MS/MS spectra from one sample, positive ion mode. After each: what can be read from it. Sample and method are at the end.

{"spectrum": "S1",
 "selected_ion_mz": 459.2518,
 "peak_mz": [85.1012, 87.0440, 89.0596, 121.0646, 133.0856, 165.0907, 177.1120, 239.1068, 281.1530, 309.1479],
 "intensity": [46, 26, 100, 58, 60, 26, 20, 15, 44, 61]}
Ion C30H35O4+, likely [M+H]+ of C30H34O4; structure open. Likely class: Prenol lipids. A better scan would help confirm this. Estimated probability 0.81. Retention time: 329 s.
Assigned peaks: 85.1012: C6H13+; 87.0440: C4H7O2+; 121.0646: C8H9O+; 165.0907: C10H13O2+; 239.1068: C16H15O2+; 281.1530: C19H21O2+; 309.1479: C20H21O3+

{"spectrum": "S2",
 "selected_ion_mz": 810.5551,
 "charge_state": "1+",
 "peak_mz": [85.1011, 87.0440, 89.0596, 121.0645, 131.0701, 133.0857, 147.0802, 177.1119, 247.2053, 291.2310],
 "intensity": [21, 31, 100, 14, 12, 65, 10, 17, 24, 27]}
Tentatively CCCCCCCCCc1ccc(OCCOCCOCCOCCOCCOCCOCCOCCOCCOCCOCCOCCOCCO)cc1 or a related isomer (C41H76O14, [M+NH4]+). Likely class: Phenol ethers. Estimated probability 0.52. Retention time: 331 s.
Chance of each structure for C41H76O14 [M+NH4]+: 23% CCCCCCCCCc1ccc(OCCOCCOCCOCCOCCOCCOCCOCCOCCOCCOCCOCCOCCO)cc1; 5% CCCCCCC(C)(C)c1ccc(OCCOCCOCCOCCOCCOCCOCCOCCOCCOCCOCCOCCOCCO)cc1; 5% CCC(C)CCC(CC)c1ccc(OCCOCCOCCOCCOCCOCCOCCOCCOCCOCCOCCOCCOCCO)cc1; 3% CCCCCC(C)(CC)c1ccc(OCCOCCOCCOCCOCCOCCOCCOCCOCCOCCOCCOCCOCCO)cc1; 64% not listed
Assigned peaks: 85.1011: C6H13+; 87.0440: C4H7O2+; 89.0596: C4H9O2+; 121.0645: C8H9O+; 131.0701: C6H11O3+; 133.0857: C6H13O3+; 147.0802: C10H11O+; 177.1119: C8H17O4+; 247.2053: C17H27O+; 291.2310: C19H31O2+

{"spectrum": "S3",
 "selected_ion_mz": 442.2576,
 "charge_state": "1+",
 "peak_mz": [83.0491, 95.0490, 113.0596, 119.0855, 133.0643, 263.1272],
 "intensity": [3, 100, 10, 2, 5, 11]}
Best ion formula, uncertain: C26H36NO5+. A better scan would help confirm this. Estimated probability 0.81. Retention time: 331 s.
Assigned peaks: 95.0490: C6H7O+; 113.0596: C6H9O2+; 133.0643: C9H9O+; 263.1272: C15H19O4+

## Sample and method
Species: Homo sapiens
Mass spectrometer: Q Exactive
This injection: extract: methanol-water (1:1); clinical group: no disease reported; method: C18 reverse phase, ESI positive, Q Exactive; material: tooth powder
Data set: phase2 1000 teeth
